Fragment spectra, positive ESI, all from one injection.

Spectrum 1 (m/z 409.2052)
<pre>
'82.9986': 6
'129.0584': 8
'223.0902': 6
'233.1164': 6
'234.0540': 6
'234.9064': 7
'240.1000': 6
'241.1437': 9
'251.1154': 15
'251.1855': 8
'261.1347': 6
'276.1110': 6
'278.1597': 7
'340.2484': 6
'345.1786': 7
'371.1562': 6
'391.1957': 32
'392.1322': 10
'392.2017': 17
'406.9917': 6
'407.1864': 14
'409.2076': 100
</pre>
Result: Losses from the precursor: H2O to 391.1957. Ranked ion formulas (unconfirmed): C17H30N4NaO6+, score 0.13. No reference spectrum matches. Retention time: 2.3 min.

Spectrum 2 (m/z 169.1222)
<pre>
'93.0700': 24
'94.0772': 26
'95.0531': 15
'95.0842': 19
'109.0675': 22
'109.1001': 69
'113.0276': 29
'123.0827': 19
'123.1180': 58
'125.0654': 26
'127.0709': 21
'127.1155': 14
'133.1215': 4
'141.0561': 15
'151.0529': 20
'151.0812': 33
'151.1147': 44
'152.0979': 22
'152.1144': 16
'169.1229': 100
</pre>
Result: Losses from the precursor: CH2O2 to 123.1180. Fragments: 123.1180 C9H15+, 109.1001 C8H13+, 95.0842 C7H11+, 93.0700 C7H9+. C10H17O2+; most likely C10H16O2 as [M+H]+. No structure assigned. Retention time: 2.7 min.

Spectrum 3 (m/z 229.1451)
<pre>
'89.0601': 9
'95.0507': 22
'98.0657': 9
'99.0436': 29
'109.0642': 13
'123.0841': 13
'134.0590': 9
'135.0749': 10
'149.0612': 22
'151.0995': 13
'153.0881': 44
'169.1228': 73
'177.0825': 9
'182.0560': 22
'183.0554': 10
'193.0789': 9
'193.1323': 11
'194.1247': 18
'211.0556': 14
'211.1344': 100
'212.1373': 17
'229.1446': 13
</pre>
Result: Losses from the precursor: H2O to 211.1344, C6H6 to 151.0995. C12H21O4+; most likely C12H20O4 as [M+H]+. No structure assigned. A better scan would help confirm this. Confidence 0.90. Retention time: 2.4 min.

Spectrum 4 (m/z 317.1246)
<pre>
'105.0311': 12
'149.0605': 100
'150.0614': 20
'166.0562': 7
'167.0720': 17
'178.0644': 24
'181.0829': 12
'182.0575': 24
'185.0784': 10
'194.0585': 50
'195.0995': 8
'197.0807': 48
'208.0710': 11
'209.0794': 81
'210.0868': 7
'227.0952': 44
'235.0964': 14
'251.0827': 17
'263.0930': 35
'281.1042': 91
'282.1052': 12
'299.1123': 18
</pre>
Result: Losses from the precursor: 2 H2O to 281.1042, 3 H2O to 263.0930. Peaks explained: 281.1042 C14H17O6+, 209.0794 C11H13O4+, 149.0605 C9H9O2+. C14H21O8+; most likely C14H20O8 as [M+H]+. No structure assigned. Confidence 0.87. Retention time: 2.2 min.

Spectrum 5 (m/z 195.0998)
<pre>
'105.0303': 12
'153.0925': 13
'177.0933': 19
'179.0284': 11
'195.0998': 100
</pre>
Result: Best ion formula, uncertain: C11H15O3+. A better scan would help confirm this. Retention time: 2.5 min.

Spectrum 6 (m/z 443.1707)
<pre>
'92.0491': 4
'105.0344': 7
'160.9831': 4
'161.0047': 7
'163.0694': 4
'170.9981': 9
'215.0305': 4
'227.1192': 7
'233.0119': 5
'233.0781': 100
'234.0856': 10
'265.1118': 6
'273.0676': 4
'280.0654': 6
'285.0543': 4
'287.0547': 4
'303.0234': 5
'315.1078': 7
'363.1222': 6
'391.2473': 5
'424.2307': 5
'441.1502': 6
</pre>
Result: Best ion formula, uncertain: C22H28NaO8+. A better scan would help confirm this. Confidence 0.72. Retention time: 1.7 min.

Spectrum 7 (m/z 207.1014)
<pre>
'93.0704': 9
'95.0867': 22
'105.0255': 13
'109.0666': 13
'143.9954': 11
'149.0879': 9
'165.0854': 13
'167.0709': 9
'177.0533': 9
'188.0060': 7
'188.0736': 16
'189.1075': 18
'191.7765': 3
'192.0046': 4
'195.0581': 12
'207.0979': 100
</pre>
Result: Fragments with one fitting formula: 109.0666 C7H9O+, 95.0867 C7H11+, 93.0704 C7H9+. Formula: undetermined. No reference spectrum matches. Retention time: 2.4 min.

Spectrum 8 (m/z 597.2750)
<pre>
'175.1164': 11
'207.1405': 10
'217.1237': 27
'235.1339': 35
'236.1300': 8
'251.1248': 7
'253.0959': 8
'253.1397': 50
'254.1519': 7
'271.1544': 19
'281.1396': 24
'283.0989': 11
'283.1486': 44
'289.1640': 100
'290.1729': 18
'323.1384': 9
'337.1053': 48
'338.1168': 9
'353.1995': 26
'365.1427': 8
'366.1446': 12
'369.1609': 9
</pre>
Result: C26H45O15+; most likely C26H44O15 as [M+H]+. No structure assigned. A better scan would help confirm this. Confidence 0.88. Retention time: 2.8 min.

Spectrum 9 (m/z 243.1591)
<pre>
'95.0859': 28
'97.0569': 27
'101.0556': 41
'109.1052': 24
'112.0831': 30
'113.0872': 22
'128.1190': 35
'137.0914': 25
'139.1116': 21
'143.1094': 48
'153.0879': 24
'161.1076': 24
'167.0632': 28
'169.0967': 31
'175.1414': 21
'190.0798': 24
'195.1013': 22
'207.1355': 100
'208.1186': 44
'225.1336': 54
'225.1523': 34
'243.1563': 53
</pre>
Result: Best ion formula, uncertain: C13H23O4+. A better scan would help confirm this. Much of the strong signal is not assigned to this ion. Retention time: 2.5 min.

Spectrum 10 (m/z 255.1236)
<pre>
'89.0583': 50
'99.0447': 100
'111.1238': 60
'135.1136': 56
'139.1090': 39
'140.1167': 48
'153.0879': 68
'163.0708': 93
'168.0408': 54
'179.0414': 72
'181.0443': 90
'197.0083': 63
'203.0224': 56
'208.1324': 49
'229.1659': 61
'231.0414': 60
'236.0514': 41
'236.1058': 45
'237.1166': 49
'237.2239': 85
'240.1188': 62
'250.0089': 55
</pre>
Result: Fragments with one fitting formula: 89.0583 C4H9O2+. Commonly read as 89.0583 (polyethylene glycol unit), though other structures fit. Formula: undetermined. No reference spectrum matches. Retention time: 2.1 min.

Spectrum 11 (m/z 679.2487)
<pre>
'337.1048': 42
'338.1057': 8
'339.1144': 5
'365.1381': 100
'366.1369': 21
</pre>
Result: Best ion formula, uncertain: C35H35N8O5S+. A better scan would help confirm this. Confidence 0.65. Retention time: 2.4 min.
Ranked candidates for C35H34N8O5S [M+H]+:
- [C-]#[N+]C(=Cc1cc2c(s1)-c1ccc(N(C)CCOC(=O)NCc3ccc(COc4nc(N)nc5nc[nH]c45)cc3)cc1C2(C)C)C(=O)OC 24%
- COC(=O)C(C#N)=Cc1cc2c(s1)-c1ccc(N(C)CCOC(=O)NCc3ccc(COc4nc(N)nc5nc[nH]c45)cc3)cc1C2(C)C 7%
- not listed 69%

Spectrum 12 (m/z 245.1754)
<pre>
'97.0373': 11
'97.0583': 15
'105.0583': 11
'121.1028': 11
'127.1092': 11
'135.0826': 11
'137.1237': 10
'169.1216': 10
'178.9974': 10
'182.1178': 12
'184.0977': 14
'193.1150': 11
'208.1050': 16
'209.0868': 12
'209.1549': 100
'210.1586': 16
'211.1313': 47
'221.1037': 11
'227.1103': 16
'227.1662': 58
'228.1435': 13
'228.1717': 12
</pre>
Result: Losses from the precursor: H2O to 227.1662, 2 H2O to 209.1549. Best ion formula, uncertain: C13H25O4+. A better scan would help confirm this. Confidence 0.79. Retention time: 2.8 min.

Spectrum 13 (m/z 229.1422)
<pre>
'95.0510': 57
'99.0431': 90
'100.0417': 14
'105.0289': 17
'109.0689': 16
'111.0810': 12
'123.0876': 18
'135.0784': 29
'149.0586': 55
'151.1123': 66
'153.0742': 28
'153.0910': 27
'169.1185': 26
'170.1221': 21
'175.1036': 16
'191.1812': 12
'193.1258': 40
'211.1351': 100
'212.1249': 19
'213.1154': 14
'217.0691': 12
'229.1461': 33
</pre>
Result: Fragment formulas: 211.1351 C12H19O3+, 99.0431 C5H7O2+. Best ion formula, uncertain: C12H21O4+. Retention time: 2.3 min.

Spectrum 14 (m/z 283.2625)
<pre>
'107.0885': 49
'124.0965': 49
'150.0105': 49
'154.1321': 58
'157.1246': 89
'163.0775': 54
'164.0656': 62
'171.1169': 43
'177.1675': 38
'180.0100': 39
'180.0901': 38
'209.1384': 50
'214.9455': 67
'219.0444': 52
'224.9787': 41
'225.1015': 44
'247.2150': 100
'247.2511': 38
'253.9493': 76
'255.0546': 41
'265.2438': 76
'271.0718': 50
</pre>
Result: Best ion formula, uncertain: C18H35O2+. A better scan would help confirm this. Much of the strong signal is not assigned to this ion. Retention time: 1.8 min.

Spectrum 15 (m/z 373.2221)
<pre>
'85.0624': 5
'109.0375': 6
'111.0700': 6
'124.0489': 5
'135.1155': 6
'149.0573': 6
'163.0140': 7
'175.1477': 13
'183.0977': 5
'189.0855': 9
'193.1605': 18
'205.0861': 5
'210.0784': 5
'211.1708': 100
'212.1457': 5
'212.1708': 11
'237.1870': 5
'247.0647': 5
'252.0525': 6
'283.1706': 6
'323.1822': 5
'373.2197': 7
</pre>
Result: Losses from the precursor: C6H10O5 to 211.1708, C6H12O6 to 193.1605. Main product ions: 211.1708 C13H23O2+, 193.1605 C13H21O+, 175.1477 C13H19+. C19H33O7+; most likely C19H32O7 as [M+H]+. No structure assigned. Confidence 0.84. Retention time: 3.2 min.

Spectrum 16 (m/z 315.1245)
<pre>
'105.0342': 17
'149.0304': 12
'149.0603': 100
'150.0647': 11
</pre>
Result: Peaks explained: 149.0603 C9H9O2+, 105.0342 C7H5O+. [M+H]+ of C18H18O5, probably Diethylene glycol dibenzoate, O=C(OCCOCCOC(=O)c1ccccc1)c1ccccc1. Confidence 0.87. Retention time: 2.0 min.
Ranked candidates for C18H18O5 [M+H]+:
- Diethylene glycol dibenzoate, O=C(OCCOCCOC(=O)c1ccccc1)c1ccccc1 87%
- not listed 13%

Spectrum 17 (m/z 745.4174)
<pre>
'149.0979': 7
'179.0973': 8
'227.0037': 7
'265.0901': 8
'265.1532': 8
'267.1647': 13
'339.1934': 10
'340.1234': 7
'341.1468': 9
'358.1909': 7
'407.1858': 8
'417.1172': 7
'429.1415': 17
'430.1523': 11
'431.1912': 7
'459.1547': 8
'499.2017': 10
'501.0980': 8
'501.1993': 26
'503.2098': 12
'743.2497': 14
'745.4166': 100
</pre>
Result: Best ion formula, uncertain: C32H66NaO17+. This ion alone may not settle the call. Retention time: 3.2 min.

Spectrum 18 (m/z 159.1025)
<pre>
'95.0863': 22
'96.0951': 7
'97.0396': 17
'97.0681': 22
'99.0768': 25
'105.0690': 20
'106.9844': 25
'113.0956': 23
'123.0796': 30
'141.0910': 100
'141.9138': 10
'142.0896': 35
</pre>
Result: Losses from the precursor: CH2O2 + H2O to 95.0863. Fragments with one fitting formula: 95.0863 C7H11+. Formula: undetermined. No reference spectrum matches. Retention time: 1.8 min.

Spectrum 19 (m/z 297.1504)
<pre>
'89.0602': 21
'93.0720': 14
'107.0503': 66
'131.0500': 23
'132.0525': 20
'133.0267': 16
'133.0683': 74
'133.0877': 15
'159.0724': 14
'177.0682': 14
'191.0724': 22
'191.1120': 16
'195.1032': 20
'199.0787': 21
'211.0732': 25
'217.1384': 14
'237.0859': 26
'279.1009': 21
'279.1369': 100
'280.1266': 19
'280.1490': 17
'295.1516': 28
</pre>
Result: Losses from the precursor: NH3 to 280.1266. Fragments with one fitting formula: 89.0602 C4H9O2+. Commonly read as 89.0602 (polyethylene glycol unit), though other structures fit. Formula: undetermined. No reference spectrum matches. Retention time: 2.9 min.

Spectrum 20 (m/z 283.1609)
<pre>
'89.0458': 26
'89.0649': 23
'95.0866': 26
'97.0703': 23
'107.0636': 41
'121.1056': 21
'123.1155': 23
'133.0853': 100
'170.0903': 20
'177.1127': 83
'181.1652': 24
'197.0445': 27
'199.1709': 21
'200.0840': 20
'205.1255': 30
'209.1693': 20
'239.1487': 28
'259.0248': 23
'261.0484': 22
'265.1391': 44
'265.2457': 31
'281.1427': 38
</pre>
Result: Fragments with one fitting formula: 95.0866 C7H11+. Formula: undetermined. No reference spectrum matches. Retention time: 2.1 min.

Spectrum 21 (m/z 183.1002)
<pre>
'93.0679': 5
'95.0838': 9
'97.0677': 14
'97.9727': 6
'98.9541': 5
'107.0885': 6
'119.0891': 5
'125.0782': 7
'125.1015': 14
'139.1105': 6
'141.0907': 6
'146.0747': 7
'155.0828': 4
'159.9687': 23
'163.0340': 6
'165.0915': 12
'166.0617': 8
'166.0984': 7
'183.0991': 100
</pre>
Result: Losses from the precursor: H2O to 165.0915, C2H2O to 141.0907, CO2 to 139.1105. Formula: undetermined. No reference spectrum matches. Retention time: 2.6 min.

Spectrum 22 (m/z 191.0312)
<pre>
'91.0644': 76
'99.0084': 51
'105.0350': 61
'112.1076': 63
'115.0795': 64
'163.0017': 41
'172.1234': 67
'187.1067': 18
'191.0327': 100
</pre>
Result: Losses from the precursor: C2H4 to 163.0017. Ion formula C8H8NaO4+; adduct and structure open. This ion alone may not settle the call. Retention time: 2.1 min.

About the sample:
Source: Homo sapiens
Instrument: maXis
Preparation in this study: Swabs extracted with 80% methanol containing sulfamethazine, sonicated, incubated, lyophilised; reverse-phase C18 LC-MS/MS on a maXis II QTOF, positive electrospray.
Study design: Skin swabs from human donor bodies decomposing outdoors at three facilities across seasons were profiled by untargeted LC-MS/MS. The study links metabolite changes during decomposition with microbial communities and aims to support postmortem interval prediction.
Treatment: decomposition of donor body outdoors
Method: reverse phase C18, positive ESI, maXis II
Material: skin swab
Clinical group: deceased
Extract: 80% methanol
Dataset: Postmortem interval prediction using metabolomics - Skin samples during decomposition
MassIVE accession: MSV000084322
